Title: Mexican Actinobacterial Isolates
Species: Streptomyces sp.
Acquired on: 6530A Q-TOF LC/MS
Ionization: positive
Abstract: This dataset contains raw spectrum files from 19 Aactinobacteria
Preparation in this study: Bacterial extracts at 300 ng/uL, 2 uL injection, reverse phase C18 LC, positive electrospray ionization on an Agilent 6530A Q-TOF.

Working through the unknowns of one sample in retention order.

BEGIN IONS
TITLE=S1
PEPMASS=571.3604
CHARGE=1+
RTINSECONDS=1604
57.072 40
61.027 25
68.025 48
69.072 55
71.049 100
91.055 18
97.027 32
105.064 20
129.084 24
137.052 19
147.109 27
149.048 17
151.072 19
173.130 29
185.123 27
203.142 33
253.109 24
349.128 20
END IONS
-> Fragments with one fitting formula: 105.064 C3H9N2O2+, 61.027 C2H5O2+.

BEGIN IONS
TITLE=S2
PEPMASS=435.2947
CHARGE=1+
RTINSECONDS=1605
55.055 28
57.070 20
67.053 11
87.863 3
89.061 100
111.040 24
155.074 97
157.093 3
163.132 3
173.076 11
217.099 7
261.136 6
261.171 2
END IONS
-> Likely Bis[2-(2-butoxyethoxy)ethyl] hexandioate, CCCCOCCOCCOC(=O)CCCCC(=O)OCCOCCOCCCC (C22H42O8, [M+H]+). Likely class: Organooxygen compounds. Estimated probability 0.78.
Chance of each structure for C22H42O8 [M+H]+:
- 78% Bis[2-(2-butoxyethoxy)ethyl] hexandioate, CCCCOCCOCCOC(=O)CCCCC(=O)OCCOCCOCCCC
- 3% bis[2-[2-(2-methylpropoxy)ethoxy]ethyl] hexanedioate, CC(C)COCCOCCOC(=O)CCCCC(=O)OCCOCCOCC(C)C
- 19% none of these

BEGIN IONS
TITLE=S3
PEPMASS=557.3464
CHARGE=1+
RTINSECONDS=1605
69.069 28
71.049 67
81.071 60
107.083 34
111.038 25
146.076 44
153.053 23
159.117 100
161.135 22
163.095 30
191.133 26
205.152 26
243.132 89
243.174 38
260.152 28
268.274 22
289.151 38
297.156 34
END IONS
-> Fragments with one fitting formula: 81.071 C6H9+, 69.069 C5H9+.

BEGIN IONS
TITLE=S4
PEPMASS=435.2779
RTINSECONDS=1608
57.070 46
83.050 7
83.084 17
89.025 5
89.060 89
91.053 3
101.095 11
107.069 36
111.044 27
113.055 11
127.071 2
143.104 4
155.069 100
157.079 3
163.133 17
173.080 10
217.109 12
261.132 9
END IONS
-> Fragments with one fitting formula: 107.069 C4H11O3+, 89.060 C4H9O2+, 83.084 C6H11+, 57.070 C4H9+.

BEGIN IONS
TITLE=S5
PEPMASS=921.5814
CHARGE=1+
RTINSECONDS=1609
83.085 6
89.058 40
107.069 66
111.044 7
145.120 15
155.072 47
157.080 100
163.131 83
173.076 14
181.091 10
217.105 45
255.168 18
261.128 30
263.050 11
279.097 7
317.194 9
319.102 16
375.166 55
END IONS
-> Fragments with one fitting formula: 163.131 C8H19O3+, 107.069 C4H11O3+, 89.058 C4H9O2+, 83.085 C6H11+.

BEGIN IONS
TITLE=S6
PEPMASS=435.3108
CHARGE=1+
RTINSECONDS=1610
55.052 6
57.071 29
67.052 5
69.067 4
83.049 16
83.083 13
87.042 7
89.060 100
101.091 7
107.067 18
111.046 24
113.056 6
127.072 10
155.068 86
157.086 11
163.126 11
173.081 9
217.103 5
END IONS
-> Fragments with one fitting formula: 89.060 C4H9O2+, 57.071 C4H9+, 55.052 C4H7+.

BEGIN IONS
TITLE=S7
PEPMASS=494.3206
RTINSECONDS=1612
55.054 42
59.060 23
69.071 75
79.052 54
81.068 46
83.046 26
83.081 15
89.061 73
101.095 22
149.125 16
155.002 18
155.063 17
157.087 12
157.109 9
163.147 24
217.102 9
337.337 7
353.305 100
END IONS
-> Best ion formula, uncertain: C24H49NO7P+. Estimated probability 0.53.

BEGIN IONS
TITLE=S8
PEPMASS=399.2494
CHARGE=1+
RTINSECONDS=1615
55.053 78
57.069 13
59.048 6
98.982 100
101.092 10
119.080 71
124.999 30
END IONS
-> [M+H]+ of C18H39O7P; best candidate, uncertain: Tri(butoxyethyl)phosphate, CCCCOCCOP(=O)(OCCOCCCC)OCCOCCCC. Likely class: Organic phosphoric acids and derivatives. Estimated probability 0.61.
Chance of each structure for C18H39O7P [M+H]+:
- 61% Tri(butoxyethyl)phosphate, CCCCOCCOP(=O)(OCCOCCCC)OCCOCCCC
- 5% tris(4-ethoxybutyl) phosphate, CCOCCCCOP(=O)(OCCCCOCC)OCCCCOCC
- 4% tris(3-hydroxyhexyl) phosphate, CCCC(O)CCOP(=O)(OCCC(O)CCC)OCCC(O)CCC
- 30% none of these

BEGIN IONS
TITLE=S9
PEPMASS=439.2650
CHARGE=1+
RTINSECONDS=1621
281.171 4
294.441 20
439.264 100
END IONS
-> Composition C22H40NaO7+; not identified further. Another ion of the same compound would help confirm this.

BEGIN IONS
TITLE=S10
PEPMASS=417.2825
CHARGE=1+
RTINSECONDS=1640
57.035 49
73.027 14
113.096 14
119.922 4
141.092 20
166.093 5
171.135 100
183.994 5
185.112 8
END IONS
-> Best ion formula, uncertain: C22H41O7+. Another ion of the same compound would help confirm this. Some main peaks are unassigned, so the spectrum may be mixed.

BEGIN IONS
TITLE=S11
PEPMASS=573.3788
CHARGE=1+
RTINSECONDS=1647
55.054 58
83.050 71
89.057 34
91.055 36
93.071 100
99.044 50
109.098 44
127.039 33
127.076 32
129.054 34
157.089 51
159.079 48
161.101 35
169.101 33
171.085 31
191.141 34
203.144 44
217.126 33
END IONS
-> Best ion formula, uncertain: C34H53O7+. Estimated probability 0.63.

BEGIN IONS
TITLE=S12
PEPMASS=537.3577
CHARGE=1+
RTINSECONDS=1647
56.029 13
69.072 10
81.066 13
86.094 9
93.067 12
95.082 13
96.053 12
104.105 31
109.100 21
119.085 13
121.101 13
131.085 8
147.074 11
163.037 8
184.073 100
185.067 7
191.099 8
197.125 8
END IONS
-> Fragments with one fitting formula: 147.074 C5H11N2O3+, 121.101 C9H13+, 104.105 C5H14NO+.

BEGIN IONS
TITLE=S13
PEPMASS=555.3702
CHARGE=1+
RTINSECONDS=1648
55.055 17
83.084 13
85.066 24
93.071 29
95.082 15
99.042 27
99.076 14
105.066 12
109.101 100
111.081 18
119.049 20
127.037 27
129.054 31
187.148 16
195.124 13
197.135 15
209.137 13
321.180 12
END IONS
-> Fragments with one fitting formula: 93.071 C7H9+, 85.066 C5H9O+, 83.084 C6H11+, 55.055 C4H7+.

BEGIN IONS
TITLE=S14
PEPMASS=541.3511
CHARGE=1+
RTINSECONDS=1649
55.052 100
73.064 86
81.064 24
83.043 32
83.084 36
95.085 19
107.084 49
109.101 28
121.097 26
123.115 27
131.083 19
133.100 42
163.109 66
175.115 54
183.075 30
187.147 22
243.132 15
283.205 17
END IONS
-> Fragments with one fitting formula: 83.084 C6H11+, 55.052 C4H7+.

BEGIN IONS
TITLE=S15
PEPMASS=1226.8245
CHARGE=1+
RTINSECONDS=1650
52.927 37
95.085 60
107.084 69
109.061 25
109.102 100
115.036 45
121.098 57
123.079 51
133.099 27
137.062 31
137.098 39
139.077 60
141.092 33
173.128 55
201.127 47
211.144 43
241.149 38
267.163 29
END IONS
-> Fragments with one fitting formula: 109.102 C8H13+.

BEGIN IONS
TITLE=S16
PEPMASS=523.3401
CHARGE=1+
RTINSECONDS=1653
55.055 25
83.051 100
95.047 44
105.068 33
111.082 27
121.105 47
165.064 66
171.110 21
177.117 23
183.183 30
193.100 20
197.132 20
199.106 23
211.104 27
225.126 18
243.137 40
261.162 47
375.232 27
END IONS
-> Fragments with one fitting formula: 83.051 C5H7O+, 55.055 C4H7+.

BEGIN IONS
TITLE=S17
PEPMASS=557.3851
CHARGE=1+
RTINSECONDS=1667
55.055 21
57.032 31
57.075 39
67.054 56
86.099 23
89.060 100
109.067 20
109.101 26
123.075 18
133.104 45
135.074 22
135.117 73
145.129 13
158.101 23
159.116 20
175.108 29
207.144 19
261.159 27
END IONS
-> Fragments with one fitting formula: 109.067 C7H9O+, 89.060 C4H9O2+, 57.032 C3H5O+, 55.055 C4H7+.

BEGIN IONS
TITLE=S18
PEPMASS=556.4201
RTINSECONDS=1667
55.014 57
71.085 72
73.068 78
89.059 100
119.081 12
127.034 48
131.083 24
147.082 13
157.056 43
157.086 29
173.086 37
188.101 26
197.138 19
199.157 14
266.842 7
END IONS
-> Fragments with one fitting formula: 89.059 C4H9O2+, 71.085 C5H11+.

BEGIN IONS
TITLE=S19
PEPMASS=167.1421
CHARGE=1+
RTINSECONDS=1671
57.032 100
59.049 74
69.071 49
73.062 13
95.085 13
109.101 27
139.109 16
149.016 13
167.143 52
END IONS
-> Neutral losses: C2H4 to 139.109. Fragments with one fitting formula: 69.071 C5H9+, 59.049 C3H7O+, 57.032 C3H5O+. Ranked ion formulas (unconfirmed): C11H19O+ (score 0.61, explains 75%).

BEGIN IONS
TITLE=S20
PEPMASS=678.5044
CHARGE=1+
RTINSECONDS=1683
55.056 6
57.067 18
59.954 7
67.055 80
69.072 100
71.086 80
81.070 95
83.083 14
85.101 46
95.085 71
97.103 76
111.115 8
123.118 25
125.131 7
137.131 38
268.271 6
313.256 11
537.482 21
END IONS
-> Neutral losses: C2H8NO4P to 537.482. Assigned ions: 97.103 C7H13+, 81.070 C6H9+, 71.086 C5H11+, 67.055 C5H7+. Composition C36H73NO8P+; not identified further. Likely class: Glycerophospholipids. Estimated probability 0.95.

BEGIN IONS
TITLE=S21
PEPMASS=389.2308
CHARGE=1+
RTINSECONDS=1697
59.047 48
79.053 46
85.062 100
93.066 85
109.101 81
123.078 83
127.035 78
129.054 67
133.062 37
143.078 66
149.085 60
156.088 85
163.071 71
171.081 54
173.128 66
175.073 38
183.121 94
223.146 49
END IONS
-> Fragments with one fitting formula: 59.047 C3H7O+.

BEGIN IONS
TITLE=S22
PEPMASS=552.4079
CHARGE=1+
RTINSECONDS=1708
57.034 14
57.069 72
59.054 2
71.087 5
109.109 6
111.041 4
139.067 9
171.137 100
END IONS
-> Fragments with one fitting formula: 71.087 C5H11+, 57.069 C4H9+, 57.034 C3H5O+.

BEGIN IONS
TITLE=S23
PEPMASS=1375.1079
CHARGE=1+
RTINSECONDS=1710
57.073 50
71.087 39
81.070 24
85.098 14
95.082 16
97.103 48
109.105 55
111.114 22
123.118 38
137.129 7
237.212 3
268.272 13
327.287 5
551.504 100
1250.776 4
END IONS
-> Fragments with one fitting formula: 123.118 C9H15+, 97.103 C7H13+, 71.087 C5H11+.

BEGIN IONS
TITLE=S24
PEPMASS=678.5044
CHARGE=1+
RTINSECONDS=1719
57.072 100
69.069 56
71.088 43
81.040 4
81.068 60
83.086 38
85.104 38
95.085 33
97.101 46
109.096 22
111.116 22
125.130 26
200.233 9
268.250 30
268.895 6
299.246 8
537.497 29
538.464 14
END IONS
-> Best ion formula, uncertain: C36H73NO8P+. Likely class: Glycerophospholipids. A better scan would help confirm this. Estimated probability 0.83.

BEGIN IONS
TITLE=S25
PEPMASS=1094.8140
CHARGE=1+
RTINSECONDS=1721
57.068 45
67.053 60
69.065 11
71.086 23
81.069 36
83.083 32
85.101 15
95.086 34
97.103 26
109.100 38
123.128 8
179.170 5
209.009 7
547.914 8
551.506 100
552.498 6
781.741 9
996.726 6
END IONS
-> Fragments with one fitting formula: 95.086 C7H11+, 85.101 C6H13+, 83.083 C6H11+, 71.086 C5H11+, 57.068 C4H9+.
